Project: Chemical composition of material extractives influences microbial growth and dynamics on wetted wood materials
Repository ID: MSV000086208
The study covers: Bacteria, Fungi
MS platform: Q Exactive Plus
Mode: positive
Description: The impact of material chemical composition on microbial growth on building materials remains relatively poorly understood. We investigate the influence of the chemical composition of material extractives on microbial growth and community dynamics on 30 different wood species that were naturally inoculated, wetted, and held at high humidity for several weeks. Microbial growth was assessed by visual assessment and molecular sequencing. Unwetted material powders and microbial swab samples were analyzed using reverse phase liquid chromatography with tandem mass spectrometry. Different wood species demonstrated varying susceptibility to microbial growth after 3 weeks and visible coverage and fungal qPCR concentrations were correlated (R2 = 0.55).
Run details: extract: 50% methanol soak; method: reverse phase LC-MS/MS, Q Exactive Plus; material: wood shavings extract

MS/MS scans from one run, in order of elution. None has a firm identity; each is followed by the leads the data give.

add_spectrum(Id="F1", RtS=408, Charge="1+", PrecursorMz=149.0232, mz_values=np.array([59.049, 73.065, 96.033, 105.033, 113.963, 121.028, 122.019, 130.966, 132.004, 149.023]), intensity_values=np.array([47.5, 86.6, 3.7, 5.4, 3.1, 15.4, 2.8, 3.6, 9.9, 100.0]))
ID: Tentative composition C8H5O3+. A better scan would help confirm this. Some main peaks are unassigned, so the spectrum may be mixed.

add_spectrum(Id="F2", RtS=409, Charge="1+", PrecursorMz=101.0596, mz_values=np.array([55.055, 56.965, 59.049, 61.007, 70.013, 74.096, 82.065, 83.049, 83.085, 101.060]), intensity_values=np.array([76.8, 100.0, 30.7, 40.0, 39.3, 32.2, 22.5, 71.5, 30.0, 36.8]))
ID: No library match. No confident formula. Precursor loses H2O to 83.049, C2H2O to 59.049, CH2O2 to 55.055. Fragments with one fitting formula: 83.049 C5H7O+, 59.049 C3H7O+, 55.055 C4H7+.

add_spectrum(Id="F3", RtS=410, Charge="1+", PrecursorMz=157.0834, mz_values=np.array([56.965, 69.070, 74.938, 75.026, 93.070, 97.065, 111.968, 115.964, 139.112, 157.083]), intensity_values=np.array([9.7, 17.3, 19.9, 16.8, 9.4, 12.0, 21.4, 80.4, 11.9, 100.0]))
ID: Tentative composition C6H14NaO3+. A better scan would help confirm this. Some main peaks are unassigned, so the spectrum may be mixed.

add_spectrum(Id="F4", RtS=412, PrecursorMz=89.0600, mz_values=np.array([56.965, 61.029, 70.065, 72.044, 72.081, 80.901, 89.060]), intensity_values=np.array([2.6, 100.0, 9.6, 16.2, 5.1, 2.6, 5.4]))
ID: [M+H]+ of C4H8O2, probably Ethyl acetate, CCOC(C)=O.
Fragment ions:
61.029 C2H5O2+ (loss of C2H4)
89.060 precursor
Possible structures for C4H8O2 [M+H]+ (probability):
0.71 Ethyl acetate, CCOC(C)=O
0.29 not listed

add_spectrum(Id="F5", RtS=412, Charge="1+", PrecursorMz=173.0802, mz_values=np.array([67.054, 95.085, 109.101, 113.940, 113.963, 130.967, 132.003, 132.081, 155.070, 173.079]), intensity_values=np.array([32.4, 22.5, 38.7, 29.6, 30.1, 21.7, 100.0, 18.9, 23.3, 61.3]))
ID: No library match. No confident formula. Precursor loses H2O to 155.070. Fragments with one fitting formula: 155.070 C8H11O3+, 95.085 C7H11+, 67.054 C5H7+.

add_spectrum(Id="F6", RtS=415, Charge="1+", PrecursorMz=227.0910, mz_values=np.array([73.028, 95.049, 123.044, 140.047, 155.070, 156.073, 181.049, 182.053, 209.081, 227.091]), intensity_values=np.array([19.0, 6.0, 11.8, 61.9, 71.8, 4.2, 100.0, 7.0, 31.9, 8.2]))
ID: [M+H]+ of C11H14O5, probably COc1cc(C(=O)CCO)cc(OC)c1O.
Fragment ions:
73.028 C3H5O2+
95.049 C6H7O+
123.044 C7H7O2+
140.047 C7H8O3+•
155.070 C8H11O3+ (piece *c1cc(OC)c(O)c(OC)c1)
181.049 C9H9O4+ (loss of C2H6O)
209.081 C11H13O4+ (loss of H2O)
227.091 precursor
Possible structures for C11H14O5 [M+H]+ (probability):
0.73 COc1cc(C(=O)CCO)cc(OC)c1O
0.27 not listed

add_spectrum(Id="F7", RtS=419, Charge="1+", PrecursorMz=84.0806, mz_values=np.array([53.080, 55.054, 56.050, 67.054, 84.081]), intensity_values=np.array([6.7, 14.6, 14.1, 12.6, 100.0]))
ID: Ion C5H10N+, likely [M+H]+ of C5H9N; structure open.
Fragment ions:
55.054 C4H7+ (loss of CH3N)
56.050 C3H6N+ (loss of C2H4)
67.054 C5H7+ (loss of NH3)
84.081 precursor
Possible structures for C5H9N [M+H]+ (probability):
0.15 5-methyl-1-azaspiro[2.2]pentane, CC1CC12CN2
0.13 4-ethyl-2-azabicyclo[1.1.0]butane, CCC1C2NC12
0.12 1,2,3,6-Tetrahydropyridine, C1=CCNCC1
0.60 not listed

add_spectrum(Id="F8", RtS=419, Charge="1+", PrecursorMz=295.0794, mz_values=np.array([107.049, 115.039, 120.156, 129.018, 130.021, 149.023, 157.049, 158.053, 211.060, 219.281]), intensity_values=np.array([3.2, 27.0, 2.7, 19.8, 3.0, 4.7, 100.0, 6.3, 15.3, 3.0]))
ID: Tentative composition C14H15O7+.
Fragment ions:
115.039 C5H7O3+
129.018 C5H5O4+
149.023 C8H5O3+
157.049 C7H9O4+
211.060 C10H11O5+ (loss of C4H4O2)

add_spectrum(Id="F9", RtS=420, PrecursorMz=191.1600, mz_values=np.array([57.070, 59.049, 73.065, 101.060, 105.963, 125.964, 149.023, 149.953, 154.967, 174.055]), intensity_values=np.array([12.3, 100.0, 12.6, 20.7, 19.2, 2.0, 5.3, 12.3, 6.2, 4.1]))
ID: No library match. No confident formula.

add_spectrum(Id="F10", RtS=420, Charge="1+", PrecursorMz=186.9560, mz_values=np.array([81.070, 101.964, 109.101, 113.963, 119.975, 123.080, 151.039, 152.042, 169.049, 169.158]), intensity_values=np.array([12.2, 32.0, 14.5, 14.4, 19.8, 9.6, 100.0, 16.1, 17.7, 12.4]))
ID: Probably not a sample metabolite as such: iron adduct ion, FeC4H5NO4+.

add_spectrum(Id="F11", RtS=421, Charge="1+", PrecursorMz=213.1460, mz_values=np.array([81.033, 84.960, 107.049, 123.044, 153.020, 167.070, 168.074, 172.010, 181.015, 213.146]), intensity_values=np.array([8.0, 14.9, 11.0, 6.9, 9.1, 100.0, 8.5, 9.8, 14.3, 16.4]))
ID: Tentative composition C10H22NaO3+. This ion alone may not settle the call. Some main peaks are unassigned, so the spectrum may be mixed.

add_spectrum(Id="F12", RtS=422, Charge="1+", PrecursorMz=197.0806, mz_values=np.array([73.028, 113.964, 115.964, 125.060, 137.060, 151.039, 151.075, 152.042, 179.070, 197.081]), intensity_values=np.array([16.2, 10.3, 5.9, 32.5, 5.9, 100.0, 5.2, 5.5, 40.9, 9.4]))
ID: [M+H]+ of C10H12O4; best candidate, uncertain: beta-Hydroxypropiovanillone, COc1cc(C(=O)CCO)ccc1O.
Fragment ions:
73.028 C3H5O2+
125.060 C7H9O2+ (loss of C3H4O2)
137.060 C8H9O2+ (loss of C2H4O2)
151.039 C8H7O3+ (loss of C2H6O)
151.075 C9H11O2+ (loss of CH2O2)
179.070 C10H11O3+ (loss of H2O)
197.081 precursor
Possible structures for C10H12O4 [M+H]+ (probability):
0.64 beta-Hydroxypropiovanillone, COc1cc(C(=O)CCO)ccc1O
0.03 2,4'-dihydroxy-3'-methoxypropiophenone, COc1cc(C(=O)C(C)O)ccc1O
0.33 not listed

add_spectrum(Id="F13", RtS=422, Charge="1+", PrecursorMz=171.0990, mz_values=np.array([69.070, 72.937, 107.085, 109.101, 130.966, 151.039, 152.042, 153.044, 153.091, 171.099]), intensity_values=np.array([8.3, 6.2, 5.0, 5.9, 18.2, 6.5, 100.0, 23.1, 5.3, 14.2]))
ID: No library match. No confident formula.

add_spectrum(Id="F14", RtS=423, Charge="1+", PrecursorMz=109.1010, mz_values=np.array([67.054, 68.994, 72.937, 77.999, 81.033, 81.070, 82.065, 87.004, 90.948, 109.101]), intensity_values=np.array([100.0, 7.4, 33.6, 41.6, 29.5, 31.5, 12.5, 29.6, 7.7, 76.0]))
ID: Tentative composition C8H13+.

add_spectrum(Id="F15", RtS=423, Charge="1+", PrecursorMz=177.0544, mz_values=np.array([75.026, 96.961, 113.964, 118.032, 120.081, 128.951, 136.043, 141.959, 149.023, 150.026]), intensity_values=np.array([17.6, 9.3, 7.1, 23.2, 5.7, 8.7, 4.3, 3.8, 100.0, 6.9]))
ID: Likely Monoethyl phthalate, CCOC(=O)c1ccccc1C(=O)O or a close isomer (C10H10O4, [M+H-H2O]+).
Fragment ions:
149.023 C8H5O3+ (loss of C2H4)
Possible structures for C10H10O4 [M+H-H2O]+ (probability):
0.25 Monoethyl phthalate, CCOC(=O)c1ccccc1C(=O)O
0.75 not listed

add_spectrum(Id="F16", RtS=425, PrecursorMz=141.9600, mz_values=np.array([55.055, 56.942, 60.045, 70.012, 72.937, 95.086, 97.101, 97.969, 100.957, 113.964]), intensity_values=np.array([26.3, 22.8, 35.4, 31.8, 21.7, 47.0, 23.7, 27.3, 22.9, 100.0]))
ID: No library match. No confident formula.

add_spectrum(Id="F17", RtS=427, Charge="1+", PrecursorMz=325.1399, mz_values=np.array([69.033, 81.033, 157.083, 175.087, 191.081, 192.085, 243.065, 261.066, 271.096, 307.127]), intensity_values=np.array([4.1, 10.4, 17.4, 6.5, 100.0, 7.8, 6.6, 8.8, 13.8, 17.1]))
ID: [M+H]+ of C15H20N2O6, probably Quinoxalinedione + 2Methyl +, Cc1cc2[nH]c(=O)c(=O)n(CC(O)C(O)C(O)CO)c2cc1C. Class: Diazanaphthalenes.
Fragment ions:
69.033 C4H5O+
81.033 C5H5O+
175.087 C10H11N2O+
191.081 C10H11N2O2+ (piece *n1c(=O)c(=O)[nH]c2cc(C)c(C)cc21)
243.065 C14H11O4+ (loss of CH10N2O2)
307.127 C15H19N2O5+ (loss of H2O)
Possible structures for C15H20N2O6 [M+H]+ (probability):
0.80 Quinoxalinedione + 2Methyl +, Cc1cc2[nH]c(=O)c(=O)n(CC(O)C(O)C(O)CO)c2cc1C
0.20 not listed

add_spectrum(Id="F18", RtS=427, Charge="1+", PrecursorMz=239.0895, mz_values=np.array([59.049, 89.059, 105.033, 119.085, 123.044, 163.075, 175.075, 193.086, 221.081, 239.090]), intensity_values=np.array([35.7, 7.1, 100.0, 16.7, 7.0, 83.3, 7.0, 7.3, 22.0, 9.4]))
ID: Tentative composition C10H16NaO5+. This ion alone may not settle the call.
Fragment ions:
59.049 C3H7O+
89.059 C4H9O2+
105.033 C7H5O+
119.085 C9H11+
123.044 C7H7O2+
163.075 C10H11O2+ (loss of H5NaO3)
239.090 precursor

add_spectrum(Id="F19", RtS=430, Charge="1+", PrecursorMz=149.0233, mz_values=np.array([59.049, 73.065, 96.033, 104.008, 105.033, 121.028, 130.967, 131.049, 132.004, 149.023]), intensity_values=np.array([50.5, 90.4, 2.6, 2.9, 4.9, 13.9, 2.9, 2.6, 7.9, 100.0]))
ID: Tentative composition C8H5O3+. A better scan would help confirm this. Some main peaks are unassigned, so the spectrum may be mixed.

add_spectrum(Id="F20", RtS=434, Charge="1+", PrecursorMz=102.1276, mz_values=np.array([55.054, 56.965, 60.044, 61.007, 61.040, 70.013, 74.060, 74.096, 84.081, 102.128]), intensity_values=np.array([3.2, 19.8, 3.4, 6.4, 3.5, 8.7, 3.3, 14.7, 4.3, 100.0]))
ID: The ion is C6H16N+.

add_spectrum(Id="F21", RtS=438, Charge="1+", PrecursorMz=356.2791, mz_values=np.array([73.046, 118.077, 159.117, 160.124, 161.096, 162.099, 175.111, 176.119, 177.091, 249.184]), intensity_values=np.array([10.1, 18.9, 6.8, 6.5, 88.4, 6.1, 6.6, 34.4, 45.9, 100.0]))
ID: Tentative composition C20H38NO4+.
Fragment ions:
118.077 C9H10+•
159.117 C12H15+
161.096 C11H13O+
175.111 C12H15O+
176.119 C12H16O+•
177.091 C11H13O2+

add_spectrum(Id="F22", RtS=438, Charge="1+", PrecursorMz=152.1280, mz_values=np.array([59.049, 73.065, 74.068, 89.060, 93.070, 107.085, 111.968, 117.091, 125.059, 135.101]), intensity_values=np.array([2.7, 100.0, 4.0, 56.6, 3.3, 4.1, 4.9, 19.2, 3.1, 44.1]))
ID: [M+NH4]+ of C6H14O3; best candidate, uncertain: 2-(2-Ethoxyethoxy)ethanol, CCOCCOCCO.
Fragment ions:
73.065 C4H9O+ (loss of C2H9NO2)
89.060 C4H9O2+ (loss of C2H9NO)
117.091 C6H13O2+ (loss of H2O + NH3)
135.101 C6H15O3+ (loss of NH3)
Possible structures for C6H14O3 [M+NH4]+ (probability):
0.50 2-(2-Ethoxyethoxy)ethanol, CCOCCOCCO
0.50 not listed

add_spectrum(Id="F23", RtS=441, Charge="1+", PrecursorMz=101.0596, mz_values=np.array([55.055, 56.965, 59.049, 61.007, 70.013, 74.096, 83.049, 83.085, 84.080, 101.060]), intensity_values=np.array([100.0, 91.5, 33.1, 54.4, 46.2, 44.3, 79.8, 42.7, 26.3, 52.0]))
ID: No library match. No confident formula. Precursor loses H2O to 83.049, C2H2O to 59.049, CH2O2 to 55.055. Fragments with one fitting formula: 83.049 C5H7O+, 59.049 C3H7O+, 55.055 C4H7+.

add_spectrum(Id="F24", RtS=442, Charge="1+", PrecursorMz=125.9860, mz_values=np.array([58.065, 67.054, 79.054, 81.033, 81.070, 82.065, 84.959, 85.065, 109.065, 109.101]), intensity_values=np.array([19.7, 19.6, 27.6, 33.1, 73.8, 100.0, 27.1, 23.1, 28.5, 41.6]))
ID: Probably not a sample metabolite as such: calcium adduct ion, CaC3H4NO2+. A better scan would help confirm this.

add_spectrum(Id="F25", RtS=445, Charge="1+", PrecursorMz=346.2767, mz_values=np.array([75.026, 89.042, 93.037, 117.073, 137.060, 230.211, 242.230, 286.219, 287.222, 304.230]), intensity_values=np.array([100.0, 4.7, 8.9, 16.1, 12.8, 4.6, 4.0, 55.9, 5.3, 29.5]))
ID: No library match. Formula candidates: C19H40NO2S+ (80% of fragment height). Precursor loses C3H6 to 304.230.

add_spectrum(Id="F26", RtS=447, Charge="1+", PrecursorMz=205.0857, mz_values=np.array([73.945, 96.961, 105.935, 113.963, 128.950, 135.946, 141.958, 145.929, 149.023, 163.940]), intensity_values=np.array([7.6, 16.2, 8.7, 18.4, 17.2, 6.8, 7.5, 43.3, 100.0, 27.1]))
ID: Tentatively Monobutyl phthalate, CCCCOC(=O)c1ccccc1C(=O)O or a related isomer (C12H14O4, [M+H-H2O]+). Some main peaks are unassigned, so the spectrum may be mixed.

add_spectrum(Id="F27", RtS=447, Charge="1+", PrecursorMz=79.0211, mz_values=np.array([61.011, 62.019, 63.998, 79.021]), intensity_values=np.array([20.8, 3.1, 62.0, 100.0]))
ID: Likely Dimethyl sulfoxide, C[S+](C)[O-] or a close isomer (C2H6OS, [M+H]+).
Fragment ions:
61.011 C2H5S+ (loss of H2O)
79.021 precursor
Possible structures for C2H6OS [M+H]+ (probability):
0.45 Dimethyl sulfoxide, C[S+](C)[O-]
0.55 not listed

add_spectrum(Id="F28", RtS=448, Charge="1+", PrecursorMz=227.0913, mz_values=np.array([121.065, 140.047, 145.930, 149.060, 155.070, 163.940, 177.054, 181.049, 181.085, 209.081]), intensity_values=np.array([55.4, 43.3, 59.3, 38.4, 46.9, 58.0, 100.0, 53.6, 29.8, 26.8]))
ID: Ion C11H15O5+, likely [M+H]+ of C11H14O5; structure open.
Fragment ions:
121.065 C8H9O+
140.047 C7H8O3+•
149.060 C9H9O2+ (loss of C2H6O3)
155.070 C8H11O3+ (loss of C3H4O2)
177.054 C10H9O3+ (loss of CH6O2)
181.049 C9H9O4+ (loss of C2H6O)
181.085 C10H13O3+ (loss of CH2O2)
209.081 C11H13O4+ (loss of H2O)

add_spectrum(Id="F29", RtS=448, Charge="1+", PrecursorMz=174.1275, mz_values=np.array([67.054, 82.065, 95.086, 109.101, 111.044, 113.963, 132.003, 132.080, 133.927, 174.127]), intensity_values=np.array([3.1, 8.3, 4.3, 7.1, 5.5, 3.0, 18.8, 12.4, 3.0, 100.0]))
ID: Tentative composition C12H16N+. This spectrum alone may not be enough to confirm it.
Fragment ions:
67.054 C5H7+
82.065 C5H8N+ (loss of C7H8)
95.086 C7H11+ (loss of C5H5N)
109.101 C8H13+ (loss of C4H3N)
132.080 C9H10N+ (loss of C3H6)
174.127 precursor

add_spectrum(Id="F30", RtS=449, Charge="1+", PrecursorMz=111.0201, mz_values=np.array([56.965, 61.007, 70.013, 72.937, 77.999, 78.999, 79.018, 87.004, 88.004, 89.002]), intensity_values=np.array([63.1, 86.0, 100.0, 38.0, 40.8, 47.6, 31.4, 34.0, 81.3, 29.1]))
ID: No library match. No confident formula.

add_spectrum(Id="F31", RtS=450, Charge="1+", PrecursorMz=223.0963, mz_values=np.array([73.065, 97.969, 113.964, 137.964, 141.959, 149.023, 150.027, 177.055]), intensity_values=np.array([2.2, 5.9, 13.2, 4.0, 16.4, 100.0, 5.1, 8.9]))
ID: [M+H]+ of C12H14O4; best candidate, uncertain: Diethyl phthalate, CCOC(=O)c1ccccc1C(=O)OCC. Class: Benzene and substituted derivatives.
Fragment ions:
149.023 C8H5O3+ (loss of C4H10O)
177.055 C10H9O3+ (loss of C2H6O)
Possible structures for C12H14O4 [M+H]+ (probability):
0.58 Diethyl phthalate, CCOC(=O)c1ccccc1C(=O)OCC
0.42 not listed

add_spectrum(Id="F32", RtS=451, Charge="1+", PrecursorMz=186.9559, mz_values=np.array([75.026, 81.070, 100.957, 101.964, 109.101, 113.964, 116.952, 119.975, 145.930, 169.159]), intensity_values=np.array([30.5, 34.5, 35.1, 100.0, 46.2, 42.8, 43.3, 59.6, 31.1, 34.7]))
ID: Reads as inorganic or metal-containing ion.

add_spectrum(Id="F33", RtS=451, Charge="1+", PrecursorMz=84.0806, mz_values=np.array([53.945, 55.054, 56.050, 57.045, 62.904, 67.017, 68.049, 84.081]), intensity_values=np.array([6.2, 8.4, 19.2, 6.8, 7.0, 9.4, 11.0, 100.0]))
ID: The ion is C5H10N+. A better scan would help confirm this.
Fragment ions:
55.054 C4H7+ (loss of CH3N)
56.050 C3H6N+ (loss of C2H4)
68.049 C4H6N+ (loss of CH4)
84.081 precursor

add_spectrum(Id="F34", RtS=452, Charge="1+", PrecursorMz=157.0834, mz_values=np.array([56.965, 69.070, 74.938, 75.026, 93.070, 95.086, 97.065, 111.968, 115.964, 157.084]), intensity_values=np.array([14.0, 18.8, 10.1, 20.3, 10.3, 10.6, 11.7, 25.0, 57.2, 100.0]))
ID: The ion is C6H14NaO3+. This ion alone may not settle the call. Some main peaks are unassigned, so the spectrum may be mixed.
